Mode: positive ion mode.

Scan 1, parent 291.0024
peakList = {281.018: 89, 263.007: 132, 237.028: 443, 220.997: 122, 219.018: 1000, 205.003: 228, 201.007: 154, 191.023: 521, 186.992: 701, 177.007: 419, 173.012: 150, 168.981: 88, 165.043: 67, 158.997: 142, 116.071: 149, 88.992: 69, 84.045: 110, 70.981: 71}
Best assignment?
Probably not a sample metabolite as such: calcium adduct ion, CaC8H11O9+. Estimated probability 0.91. RT 6.8 min.

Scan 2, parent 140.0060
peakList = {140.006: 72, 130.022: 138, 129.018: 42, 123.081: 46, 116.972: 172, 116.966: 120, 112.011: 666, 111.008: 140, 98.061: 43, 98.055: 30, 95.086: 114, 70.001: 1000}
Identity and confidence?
Tentative composition C6H3O4+. The selected precursor is its M+1 isotope peak. RT 7.0 min.

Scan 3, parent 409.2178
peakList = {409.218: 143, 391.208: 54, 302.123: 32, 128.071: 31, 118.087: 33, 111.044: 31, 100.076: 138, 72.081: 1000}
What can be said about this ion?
Tentative formulas, best first: C17H33N2O9+ (93% of fragment height). The first would be C17H32N2O9 as [M+H]+. Assuming C17H33N2O9+: fragments: 391.208 C17H31N2O8+, 100.076 C5H10NO+, 72.081 C4H10N+. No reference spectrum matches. RT 7.3 min.

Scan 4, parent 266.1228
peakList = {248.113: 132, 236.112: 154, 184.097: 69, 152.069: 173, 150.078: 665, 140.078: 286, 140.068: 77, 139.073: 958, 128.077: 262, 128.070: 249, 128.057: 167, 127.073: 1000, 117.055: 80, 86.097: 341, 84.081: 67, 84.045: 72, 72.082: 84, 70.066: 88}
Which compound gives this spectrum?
Precursor loses H2O to 248.113, CH2O to 236.112. Small ions: 117.055 C5H9O3+, 86.097 C5H12N+, 84.081 C5H10N+, 84.045 C4H6NO+, 72.082 C4H10N+, 70.066 C4H8N+. No formula scored well. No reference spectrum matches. RT 7.3 min.

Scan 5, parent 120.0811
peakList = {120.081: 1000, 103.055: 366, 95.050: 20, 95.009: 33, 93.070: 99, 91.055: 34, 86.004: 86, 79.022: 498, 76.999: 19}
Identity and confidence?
The ion is C8H10N+. RT 7.5 min.

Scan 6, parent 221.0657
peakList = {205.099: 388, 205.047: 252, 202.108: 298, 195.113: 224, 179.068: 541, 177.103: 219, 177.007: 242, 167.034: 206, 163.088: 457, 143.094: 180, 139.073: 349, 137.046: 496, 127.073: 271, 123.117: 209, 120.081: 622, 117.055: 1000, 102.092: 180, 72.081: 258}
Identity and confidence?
Precursor loses 3 H2O to 167.034. Small ions: 137.046 C5H5N4O+, 117.055 C5H9O3+. No formula scored well. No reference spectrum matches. RT 7.9 min.

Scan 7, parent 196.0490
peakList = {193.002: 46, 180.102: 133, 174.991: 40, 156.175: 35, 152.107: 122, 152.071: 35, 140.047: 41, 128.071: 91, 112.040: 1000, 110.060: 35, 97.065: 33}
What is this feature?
No formula scored well. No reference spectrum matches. RT 8.0 min.

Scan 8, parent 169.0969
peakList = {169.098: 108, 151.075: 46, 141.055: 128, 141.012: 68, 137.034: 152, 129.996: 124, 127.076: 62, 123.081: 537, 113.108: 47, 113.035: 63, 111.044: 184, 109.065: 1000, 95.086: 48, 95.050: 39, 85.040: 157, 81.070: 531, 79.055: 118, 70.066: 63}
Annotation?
Likely formula C8H12N2O2 ([M+H]+, ion C8H13N2O2+). Estimated probability 0.76. RT 8.1 min.
Peak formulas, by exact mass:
- 169.098 = precursor
- 127.076 = C7H11O2+
- 113.108 = C6H13N2+
- 113.035 = C4H5N2O2+
- 111.044 = C6H7O2+
- 109.065 = C7H9O+
- 95.086 = C7H11+
- 85.040 = C3H5N2O+
- 81.070 = C6H9+
- 79.055 = C6H7+
- 70.066 = C4H8N+

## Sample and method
Organism listed for the study: Streptomyces
Acquired on: Q Exactive
Extract: methanol
Project: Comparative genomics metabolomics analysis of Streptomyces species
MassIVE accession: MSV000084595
